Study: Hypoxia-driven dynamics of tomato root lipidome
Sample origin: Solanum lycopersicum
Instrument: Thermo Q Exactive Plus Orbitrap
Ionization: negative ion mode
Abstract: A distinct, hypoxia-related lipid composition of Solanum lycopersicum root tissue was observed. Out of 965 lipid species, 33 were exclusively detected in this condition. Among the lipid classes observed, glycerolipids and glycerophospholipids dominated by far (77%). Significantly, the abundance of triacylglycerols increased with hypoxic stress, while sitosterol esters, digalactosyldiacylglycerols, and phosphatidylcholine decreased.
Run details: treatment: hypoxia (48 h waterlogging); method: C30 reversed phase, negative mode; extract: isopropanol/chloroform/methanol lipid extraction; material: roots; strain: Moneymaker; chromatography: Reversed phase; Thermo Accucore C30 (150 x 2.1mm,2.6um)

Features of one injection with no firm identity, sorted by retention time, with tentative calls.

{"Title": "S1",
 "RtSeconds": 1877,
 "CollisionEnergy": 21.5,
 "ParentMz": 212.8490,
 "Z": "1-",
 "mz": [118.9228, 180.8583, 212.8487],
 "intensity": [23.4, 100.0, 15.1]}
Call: Likely inorganic or metal-containing ion. The spectrum may be mixed.

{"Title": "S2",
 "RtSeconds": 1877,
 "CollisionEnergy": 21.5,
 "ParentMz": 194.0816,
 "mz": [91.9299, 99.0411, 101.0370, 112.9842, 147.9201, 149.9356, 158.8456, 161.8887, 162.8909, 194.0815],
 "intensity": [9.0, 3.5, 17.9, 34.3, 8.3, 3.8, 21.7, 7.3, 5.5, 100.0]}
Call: Likely inorganic or metal-containing ion. A better scan would help confirm this. The spectrum may be mixed.

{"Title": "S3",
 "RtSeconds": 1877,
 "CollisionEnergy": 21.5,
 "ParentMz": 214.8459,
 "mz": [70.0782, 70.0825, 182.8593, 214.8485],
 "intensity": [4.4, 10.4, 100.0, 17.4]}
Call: Likely inorganic or metal-containing ion. The spectrum may be mixed.

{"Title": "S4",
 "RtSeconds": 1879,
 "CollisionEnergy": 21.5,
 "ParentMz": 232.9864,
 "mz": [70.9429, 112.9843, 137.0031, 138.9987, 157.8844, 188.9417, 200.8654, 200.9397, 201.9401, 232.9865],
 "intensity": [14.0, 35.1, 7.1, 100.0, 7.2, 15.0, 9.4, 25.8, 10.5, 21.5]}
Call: Likely inorganic or metal-containing ion. The spectrum may be mixed.

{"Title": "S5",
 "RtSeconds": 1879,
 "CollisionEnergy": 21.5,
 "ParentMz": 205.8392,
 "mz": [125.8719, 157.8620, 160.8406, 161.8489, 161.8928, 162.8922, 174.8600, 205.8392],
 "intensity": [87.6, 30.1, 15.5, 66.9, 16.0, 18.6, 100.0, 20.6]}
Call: Likely inorganic or metal-containing ion.

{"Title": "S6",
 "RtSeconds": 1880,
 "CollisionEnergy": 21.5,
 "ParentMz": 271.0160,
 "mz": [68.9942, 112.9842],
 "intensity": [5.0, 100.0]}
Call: Likely inorganic or metal-containing ion.

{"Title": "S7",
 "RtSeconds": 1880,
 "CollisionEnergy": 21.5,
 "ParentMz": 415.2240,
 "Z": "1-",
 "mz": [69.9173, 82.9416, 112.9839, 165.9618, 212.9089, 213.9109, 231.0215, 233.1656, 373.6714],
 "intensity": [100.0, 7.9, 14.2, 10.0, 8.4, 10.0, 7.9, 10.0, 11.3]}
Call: Tentative composition C23H31N2O5-. A better scan would help confirm this. Some main peaks are unassigned, so the spectrum may be mixed.

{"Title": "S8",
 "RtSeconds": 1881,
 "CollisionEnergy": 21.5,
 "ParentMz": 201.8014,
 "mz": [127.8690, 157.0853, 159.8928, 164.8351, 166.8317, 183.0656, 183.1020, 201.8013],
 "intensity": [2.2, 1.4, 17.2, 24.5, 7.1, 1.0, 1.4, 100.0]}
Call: Likely inorganic or metal-containing ion.
